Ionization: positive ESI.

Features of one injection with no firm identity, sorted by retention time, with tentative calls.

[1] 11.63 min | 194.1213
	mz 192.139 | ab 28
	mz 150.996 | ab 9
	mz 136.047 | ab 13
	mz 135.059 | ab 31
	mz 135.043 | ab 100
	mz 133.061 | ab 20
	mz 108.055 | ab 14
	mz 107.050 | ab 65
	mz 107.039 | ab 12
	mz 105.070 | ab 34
Best ion formula, uncertain: C11H16NO2+. A better scan would help confirm this. Estimated probability 0.90.
Peaks:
105.070: C8H9+
107.050: C7H7O+
135.043: C8H7O2+

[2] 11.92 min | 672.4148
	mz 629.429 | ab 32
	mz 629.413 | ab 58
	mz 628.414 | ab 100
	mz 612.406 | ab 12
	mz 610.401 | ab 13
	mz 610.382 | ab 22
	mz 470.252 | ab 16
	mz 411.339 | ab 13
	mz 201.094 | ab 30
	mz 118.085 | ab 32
Losses from the precursor: CO2 to 628.414. Fragments with one fitting formula: 118.085 C5H12NO2+.

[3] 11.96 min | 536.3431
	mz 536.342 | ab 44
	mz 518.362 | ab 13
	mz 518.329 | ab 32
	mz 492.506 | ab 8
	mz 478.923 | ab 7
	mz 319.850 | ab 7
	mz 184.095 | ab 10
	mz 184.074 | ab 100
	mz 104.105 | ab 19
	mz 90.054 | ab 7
Best ion formula, uncertain: C26H51NO8P+. Likely class: Glycerophospholipids. Estimated probability 0.54.
Peaks:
90.054: C3H8NO2+
518.329: C26H49NO7P+
536.342: C26H51NO8P+ precursor

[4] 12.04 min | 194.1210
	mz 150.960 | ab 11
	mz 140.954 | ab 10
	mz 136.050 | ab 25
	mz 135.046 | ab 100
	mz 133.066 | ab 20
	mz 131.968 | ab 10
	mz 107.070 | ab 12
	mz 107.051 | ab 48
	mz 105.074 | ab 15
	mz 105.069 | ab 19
Best ion formula, uncertain: C11H16NO2+. Much of the strong signal is not assigned to this ion.

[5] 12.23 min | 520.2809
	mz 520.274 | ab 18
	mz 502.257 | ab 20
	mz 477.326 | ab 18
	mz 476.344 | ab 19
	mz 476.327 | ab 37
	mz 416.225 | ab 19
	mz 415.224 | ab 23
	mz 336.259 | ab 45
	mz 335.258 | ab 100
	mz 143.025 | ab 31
Not annotated.

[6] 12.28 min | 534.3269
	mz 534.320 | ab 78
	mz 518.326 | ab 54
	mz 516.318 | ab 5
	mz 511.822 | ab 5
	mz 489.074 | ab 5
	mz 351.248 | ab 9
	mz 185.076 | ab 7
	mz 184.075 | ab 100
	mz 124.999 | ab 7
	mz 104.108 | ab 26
A weak lead: PC 18:2, C26H48NO8P, [M+H]+. Estimated probability 0.58.
Peaks:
104.108: C5H14NO+
124.999: C2H6O4P+
534.320: C26H49NO8P+ precursor

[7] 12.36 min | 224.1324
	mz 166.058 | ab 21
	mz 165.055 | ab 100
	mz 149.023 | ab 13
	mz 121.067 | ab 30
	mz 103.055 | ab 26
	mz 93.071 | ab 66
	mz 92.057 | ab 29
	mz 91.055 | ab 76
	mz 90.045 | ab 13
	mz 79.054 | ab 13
Best ion formula, uncertain: C12H18NO3+. A better scan would help confirm this. Estimated probability 0.84.
Peaks:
79.054: C6H7+
91.055: C7H7+
93.071: C7H9+
103.055: C8H7+
165.055: C9H9O3+

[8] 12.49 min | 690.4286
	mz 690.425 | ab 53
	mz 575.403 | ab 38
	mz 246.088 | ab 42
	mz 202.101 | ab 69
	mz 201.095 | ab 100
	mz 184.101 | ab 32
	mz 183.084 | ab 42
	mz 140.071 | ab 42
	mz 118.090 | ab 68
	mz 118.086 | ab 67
Fragments with one fitting formula: 118.086 C5H12NO2+.
